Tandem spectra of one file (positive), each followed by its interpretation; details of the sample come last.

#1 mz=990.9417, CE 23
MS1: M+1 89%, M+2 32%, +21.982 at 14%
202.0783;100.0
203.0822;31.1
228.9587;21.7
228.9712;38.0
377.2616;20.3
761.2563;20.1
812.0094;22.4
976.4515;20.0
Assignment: Best ion formula, uncertain: C63H124NO6+. Some main peaks are unassigned, so the spectrum may be mixed. It comes off at 787 s.

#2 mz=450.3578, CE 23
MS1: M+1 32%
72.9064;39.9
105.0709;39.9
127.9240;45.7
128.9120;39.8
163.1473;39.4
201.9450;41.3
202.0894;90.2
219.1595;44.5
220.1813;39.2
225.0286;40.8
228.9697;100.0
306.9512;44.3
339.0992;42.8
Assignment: Best ion formula, uncertain: C27H48NO4+. This scan alone may not settle the call. Some main peaks are unassigned, so the spectrum may be mixed. It comes off at 798 s.

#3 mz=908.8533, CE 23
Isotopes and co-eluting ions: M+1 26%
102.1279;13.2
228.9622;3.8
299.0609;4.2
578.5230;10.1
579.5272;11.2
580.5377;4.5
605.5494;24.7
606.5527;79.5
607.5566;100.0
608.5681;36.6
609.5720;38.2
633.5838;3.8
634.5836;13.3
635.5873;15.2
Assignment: Best ion formula, uncertain: C57H112NO6+. What was isolated is the M+2 isotope of that ion. It comes off at 783 s.

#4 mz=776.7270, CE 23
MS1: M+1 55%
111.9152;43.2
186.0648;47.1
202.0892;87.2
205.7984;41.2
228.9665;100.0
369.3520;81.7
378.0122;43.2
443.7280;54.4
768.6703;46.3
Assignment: Best ion formula, uncertain: C53H94NO2+. This scan alone may not settle the call. Some main peaks are unassigned, so the spectrum may be mixed. It comes off at 807 s.

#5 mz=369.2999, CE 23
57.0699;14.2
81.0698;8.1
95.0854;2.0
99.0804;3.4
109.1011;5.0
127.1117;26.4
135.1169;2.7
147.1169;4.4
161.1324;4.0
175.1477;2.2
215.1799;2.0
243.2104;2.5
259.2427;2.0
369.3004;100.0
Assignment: Assigned ions: 127.1117 C8H15O+, 81.0698 C6H9+, 57.0699 C4H9+. Best ion formula, uncertain: C22H41O4+. The spectrum may be mixed. It comes off at 769 s.

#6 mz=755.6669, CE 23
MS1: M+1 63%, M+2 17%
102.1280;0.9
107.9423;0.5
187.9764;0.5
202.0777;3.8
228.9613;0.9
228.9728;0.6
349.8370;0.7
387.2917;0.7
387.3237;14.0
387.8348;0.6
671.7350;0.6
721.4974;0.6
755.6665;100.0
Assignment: Best ion formula, uncertain: C51H88NaO2+. This ion alone may not settle the call. It comes off at 801 s.

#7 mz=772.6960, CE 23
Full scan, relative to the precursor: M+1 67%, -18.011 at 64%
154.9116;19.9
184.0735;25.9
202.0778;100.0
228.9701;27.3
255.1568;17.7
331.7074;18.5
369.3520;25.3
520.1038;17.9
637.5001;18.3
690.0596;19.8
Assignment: A weak lead: CE 26:5, C53H86O2, [M+NH4]+. Some main peaks are unassigned, so the spectrum may be mixed. It comes off at 771 s.

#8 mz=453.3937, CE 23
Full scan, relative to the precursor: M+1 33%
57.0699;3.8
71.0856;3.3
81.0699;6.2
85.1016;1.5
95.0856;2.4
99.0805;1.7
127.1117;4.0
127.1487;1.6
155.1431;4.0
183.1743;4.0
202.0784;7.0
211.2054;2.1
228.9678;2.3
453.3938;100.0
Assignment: Assigned ions: 127.1117 C8H15O+, 81.0699 C6H9+. Composition C28H53O4+; not identified further. Possibly formed in the source. It comes off at 803 s.

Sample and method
Organism or sample type: Homo sapiens
MS platform: Thermo Orbitrap Exploris 240
Run details: treatment: mock infection; material: cultured fibroblast cells; time: 72 hours post infection; strain: HFF-hTERT fibroblasts; sample source: Primary human fibroblast cells (HFF)
Dataset: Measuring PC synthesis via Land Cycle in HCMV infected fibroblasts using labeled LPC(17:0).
